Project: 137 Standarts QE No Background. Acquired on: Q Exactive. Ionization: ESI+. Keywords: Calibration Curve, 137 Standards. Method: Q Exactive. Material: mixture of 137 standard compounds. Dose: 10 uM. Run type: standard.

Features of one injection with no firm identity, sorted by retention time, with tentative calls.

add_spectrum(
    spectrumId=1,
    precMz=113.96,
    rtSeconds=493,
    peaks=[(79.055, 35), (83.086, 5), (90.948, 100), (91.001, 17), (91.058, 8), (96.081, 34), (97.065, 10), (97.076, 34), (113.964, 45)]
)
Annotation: Formula: undetermined. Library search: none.

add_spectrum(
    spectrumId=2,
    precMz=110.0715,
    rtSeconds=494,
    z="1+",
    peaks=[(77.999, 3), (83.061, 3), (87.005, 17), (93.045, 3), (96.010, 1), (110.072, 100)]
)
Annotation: Low-mass fragments fit 93.045 C5H5N2+, 83.061 C4H7N2+. Formula: undetermined. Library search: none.

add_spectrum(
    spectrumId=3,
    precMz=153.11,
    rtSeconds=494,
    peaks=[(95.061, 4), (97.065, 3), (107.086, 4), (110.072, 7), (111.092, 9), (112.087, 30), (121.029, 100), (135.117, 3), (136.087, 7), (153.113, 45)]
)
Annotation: Formula: undetermined. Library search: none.
